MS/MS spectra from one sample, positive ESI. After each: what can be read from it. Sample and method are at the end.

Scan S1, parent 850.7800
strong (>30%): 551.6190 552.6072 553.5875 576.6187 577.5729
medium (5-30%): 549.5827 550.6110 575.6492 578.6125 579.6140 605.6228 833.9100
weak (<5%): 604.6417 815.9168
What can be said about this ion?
Ion formula probably C53H102NO6+. The selected precursor is its M+2 isotope peak. Retention 1671 s.

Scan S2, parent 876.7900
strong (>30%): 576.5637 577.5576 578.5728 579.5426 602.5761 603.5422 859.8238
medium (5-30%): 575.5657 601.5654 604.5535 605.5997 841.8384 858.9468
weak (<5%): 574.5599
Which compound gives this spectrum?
Ion formula probably C55H104NO6+. The selected precursor is its M+2 isotope peak. Retention 1673 s.

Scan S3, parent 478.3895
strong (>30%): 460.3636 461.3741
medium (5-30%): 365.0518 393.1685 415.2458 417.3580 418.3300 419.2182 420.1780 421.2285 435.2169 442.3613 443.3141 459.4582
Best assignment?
Ion formula probably C29H52NO4+. Retention 1751 s.

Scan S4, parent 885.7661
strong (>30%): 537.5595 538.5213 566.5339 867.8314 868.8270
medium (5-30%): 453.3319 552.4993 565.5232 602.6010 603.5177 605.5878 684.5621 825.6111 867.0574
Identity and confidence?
Ion formula probably C55H101N2O6+. Another ion of the same compound would help confirm this. Retention 1611 s.

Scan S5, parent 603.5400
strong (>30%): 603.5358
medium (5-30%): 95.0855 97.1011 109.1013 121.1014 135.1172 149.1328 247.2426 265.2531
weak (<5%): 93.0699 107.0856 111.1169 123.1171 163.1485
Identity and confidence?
By mass alone: 163.1485 C12H19+, 149.1328 C11H17+, 135.1172 C10H15+, 123.1171 C9H15+, 121.1014 C9H13+, 111.1169 C8H15+, 109.1013 C8H13+, 107.0856 C8H11+, 97.1011 C7H13+, 95.0855 C7H11+, 93.0699 C7H9+. Retention 1730 s.

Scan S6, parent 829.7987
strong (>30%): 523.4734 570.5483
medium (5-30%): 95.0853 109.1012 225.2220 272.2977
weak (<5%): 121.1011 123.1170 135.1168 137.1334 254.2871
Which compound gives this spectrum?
By mass alone: 109.1012 C8H13+, 95.0853 C7H11+. Retention 1669 s.

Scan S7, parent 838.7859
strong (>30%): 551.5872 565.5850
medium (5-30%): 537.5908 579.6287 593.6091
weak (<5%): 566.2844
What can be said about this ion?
Ion formula probably C52H104NO6+. This scan alone may not settle the call. Retention 1708 s.

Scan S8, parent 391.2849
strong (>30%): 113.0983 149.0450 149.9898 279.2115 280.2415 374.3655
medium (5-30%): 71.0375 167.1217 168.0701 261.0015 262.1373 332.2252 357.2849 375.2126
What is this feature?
Ion formula probably C24H39O4+. Retention 1745 s.

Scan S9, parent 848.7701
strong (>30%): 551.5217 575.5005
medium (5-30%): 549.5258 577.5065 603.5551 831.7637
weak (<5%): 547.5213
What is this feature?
Composition C53H102NO6+; not identified further. This scan alone may not settle the call. Retention 1669 s.

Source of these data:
Acquired on: LTQ Velos ETD
Method: LC-MS/MS lipidomics, positive mode
Run type: pooled QC
Project: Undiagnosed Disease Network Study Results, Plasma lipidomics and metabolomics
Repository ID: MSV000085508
